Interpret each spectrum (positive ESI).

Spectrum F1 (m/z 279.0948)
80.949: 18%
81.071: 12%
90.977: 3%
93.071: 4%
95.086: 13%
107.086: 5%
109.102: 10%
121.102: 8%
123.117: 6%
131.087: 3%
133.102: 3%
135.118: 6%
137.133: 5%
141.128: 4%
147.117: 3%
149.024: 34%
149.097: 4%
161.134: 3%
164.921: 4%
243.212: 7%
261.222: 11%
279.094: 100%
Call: Fragments with one fitting formula: 95.086 C7H11+, 93.071 C7H9+, 81.071 C6H9+. No formula scored well. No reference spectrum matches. The spectrum may be mixed. Observed at 217 s. Energy setting: 25.

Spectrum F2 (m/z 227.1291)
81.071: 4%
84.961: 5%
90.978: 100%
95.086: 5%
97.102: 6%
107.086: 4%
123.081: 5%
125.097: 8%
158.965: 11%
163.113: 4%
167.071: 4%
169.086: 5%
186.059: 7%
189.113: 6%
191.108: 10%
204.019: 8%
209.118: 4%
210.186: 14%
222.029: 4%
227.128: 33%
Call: Best ion formula, uncertain: C12H19O4+. May be an in-source fragment. Much of the strong signal is not assigned to this ion. The spectrum may be mixed. Observed at 219 s. Energy setting: 25.

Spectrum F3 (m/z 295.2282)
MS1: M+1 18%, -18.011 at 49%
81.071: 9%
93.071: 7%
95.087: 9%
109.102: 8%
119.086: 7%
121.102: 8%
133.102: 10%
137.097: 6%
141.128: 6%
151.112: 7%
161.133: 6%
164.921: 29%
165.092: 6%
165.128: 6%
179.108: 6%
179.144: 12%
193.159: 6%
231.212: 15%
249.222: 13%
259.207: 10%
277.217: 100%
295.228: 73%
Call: Losses from the precursor: CH2O2 + H2O to 231.212. Ion formula C18H31O3+; adduct and structure open. Observed at 218 s. Energy setting: 25.

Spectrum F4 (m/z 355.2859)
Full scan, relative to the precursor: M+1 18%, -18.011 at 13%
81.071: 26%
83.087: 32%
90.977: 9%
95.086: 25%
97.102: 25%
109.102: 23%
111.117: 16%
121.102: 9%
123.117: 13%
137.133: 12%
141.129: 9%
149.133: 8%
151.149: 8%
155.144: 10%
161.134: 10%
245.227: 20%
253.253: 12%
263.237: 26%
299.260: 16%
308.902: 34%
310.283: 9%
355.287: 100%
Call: Ion formula C21H39O4+; adduct and structure open. May be an in-source fragment. Estimated probability 0.99. Observed at 216 s. Energy setting: 25.

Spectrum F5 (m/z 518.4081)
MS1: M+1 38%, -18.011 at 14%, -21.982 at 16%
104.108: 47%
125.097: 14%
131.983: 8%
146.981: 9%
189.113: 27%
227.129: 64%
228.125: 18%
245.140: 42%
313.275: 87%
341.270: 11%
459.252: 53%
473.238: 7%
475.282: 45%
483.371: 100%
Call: Ion formula C28H56NO7+; adduct and structure open. Observed at 217 s. Energy setting: 25.

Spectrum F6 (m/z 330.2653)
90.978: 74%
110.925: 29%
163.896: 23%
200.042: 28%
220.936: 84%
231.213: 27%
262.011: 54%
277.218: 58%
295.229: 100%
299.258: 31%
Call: Losses from the precursor: H2O + NH3 to 295.229. Ion C18H36NO4+, likely [M+NH4]+ of C18H32O4; structure open. The spectrum may be mixed. Observed at 218 s. Energy setting: 25.

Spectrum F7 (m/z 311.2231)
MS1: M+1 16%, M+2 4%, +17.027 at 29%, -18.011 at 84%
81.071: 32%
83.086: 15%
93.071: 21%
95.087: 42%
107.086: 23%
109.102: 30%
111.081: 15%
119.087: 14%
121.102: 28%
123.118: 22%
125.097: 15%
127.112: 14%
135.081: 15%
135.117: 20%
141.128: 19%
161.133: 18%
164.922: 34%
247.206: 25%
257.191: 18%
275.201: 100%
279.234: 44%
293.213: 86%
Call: Losses from the precursor: H2O to 293.213, 3 H2O to 257.191. Ion formula C18H31O4+; adduct and structure open. Estimated probability 1.00. Observed at 217 s. Energy setting: 25.

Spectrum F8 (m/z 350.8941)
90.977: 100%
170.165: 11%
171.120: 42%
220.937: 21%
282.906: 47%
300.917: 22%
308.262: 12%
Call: Reads as inorganic or metal-containing ion. Estimated probability 0.80. Observed at 217 s. Energy setting: 25.

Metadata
Source: Mus musculus
Acquired on: Thermo Q Exactive Plus Orbitrap
Study design: Hepatic lipidomics in mice tests how overexpressed LBP (LBP knock-in) changes liver lipid composition on normal or 16-week high-fat diet. A second set compares wild-type mice after 24 h fasting with and without 3 h N-acetylcysteine treatment.
Material: liver
Method: positive mode, reversed phase C18
Time: 16 weeks
Treatment: normal diet
Genotype: LBP overexpression knock-in (LBP KI/KI)
Project: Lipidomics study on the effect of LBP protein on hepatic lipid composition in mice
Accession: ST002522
